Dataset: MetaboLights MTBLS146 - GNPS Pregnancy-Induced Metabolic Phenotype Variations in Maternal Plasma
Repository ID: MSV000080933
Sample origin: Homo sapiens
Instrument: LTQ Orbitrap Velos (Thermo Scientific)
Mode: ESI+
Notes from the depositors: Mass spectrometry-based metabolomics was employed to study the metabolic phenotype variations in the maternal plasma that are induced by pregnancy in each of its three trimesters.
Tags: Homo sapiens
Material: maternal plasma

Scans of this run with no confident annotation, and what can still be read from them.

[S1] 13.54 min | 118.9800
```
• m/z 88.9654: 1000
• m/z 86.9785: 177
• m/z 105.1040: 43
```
Reads as inorganic or metal-containing ion.

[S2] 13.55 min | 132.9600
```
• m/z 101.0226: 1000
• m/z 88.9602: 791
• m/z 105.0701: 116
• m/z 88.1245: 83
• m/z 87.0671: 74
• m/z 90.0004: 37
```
Reads as inorganic or metal-containing ion. A better scan would help confirm this.

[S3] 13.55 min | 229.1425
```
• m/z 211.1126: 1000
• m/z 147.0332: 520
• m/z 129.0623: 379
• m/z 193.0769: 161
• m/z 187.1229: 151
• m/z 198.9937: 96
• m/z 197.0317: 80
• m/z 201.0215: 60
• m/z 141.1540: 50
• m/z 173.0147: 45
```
Tentative composition C12H21O4+. A better scan would help confirm this. Some main peaks are unassigned, so the spectrum may be mixed.

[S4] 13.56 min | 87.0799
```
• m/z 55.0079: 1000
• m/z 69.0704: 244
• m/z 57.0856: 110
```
Tentative composition C5H11O+. A better scan would help confirm this. Some main peaks are unassigned, so the spectrum may be mixed.

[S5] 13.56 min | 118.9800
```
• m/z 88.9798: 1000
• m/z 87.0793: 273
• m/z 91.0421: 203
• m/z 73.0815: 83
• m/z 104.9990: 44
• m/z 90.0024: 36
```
Reads as inorganic or metal-containing ion. A better scan would help confirm this.

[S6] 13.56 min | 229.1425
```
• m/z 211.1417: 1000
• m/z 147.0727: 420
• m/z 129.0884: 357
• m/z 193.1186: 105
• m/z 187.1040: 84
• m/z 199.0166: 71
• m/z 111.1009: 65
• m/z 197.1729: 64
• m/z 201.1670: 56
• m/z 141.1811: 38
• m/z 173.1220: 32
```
Tentative composition C12H21O4+. A better scan would help confirm this. Some main peaks are unassigned, so the spectrum may be mixed.

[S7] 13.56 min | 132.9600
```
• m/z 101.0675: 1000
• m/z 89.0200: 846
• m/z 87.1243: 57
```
Reads as inorganic or metal-containing ion. A better scan would help confirm this.

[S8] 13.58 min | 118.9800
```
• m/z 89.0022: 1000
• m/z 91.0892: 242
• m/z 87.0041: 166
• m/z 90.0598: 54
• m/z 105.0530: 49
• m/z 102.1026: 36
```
Reads as inorganic or metal-containing ion. A better scan would help confirm this.

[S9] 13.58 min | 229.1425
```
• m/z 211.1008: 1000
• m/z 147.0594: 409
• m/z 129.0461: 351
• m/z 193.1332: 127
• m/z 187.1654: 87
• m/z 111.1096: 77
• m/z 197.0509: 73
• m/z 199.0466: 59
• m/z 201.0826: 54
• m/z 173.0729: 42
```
Tentative composition C12H21O4+. A better scan would help confirm this. Some main peaks are unassigned, so the spectrum may be mixed.

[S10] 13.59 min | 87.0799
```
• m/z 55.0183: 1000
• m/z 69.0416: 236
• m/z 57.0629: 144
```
Tentative composition C5H11O+. A better scan would help confirm this. Some main peaks are unassigned, so the spectrum may be mixed.

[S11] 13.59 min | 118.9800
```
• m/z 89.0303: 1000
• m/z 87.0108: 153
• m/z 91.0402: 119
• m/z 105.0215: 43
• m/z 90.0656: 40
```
Reads as inorganic or metal-containing ion. A better scan would help confirm this.

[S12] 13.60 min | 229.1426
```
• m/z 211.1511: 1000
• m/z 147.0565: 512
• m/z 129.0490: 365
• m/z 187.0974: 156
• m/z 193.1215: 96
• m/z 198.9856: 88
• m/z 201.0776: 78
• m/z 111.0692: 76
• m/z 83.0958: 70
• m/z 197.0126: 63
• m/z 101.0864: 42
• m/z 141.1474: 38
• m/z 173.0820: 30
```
Ion formula C12H21O4+; adduct and structure open. A better scan would help confirm this. Some main peaks are unassigned, so the spectrum may be mixed.

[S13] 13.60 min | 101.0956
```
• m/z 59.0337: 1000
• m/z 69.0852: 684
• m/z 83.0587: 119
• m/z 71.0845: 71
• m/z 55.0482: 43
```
Ion formula C6H13O+; adduct and structure open. A better scan would help confirm this. Some main peaks are unassigned, so the spectrum may be mixed.

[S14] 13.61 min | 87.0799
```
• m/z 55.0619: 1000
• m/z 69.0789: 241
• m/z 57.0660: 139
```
Tentative composition C5H11O+. A better scan would help confirm this. Some main peaks are unassigned, so the spectrum may be mixed.

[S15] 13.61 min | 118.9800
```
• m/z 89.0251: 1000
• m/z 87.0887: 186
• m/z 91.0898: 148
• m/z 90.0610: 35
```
Reads as inorganic or metal-containing ion. A better scan would help confirm this.

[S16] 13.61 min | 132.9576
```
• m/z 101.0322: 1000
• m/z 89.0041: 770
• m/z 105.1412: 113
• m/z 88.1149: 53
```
Reads as inorganic or metal-containing ion. A better scan would help confirm this.

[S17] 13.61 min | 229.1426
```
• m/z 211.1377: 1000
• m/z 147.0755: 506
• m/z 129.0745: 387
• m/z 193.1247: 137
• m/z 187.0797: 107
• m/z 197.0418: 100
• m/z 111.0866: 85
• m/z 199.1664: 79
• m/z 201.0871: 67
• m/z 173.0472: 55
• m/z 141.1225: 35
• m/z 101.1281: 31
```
Tentative composition C12H21O4+. A better scan would help confirm this. Some main peaks are unassigned, so the spectrum may be mixed.

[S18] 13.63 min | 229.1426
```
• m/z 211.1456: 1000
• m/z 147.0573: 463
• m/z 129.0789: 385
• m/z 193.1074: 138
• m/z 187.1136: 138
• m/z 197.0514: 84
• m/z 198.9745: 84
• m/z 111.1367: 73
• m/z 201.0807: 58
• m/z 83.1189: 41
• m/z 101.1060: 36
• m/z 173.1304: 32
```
Tentative composition C12H21O4+. A better scan would help confirm this. Some main peaks are unassigned, so the spectrum may be mixed.

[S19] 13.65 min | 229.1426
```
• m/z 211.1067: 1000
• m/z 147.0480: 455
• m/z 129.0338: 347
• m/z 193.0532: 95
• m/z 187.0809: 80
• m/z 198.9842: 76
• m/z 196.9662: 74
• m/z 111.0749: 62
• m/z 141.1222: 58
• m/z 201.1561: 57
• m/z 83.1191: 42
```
Tentative composition C12H21O4+. A better scan would help confirm this. Some main peaks are unassigned, so the spectrum may be mixed.
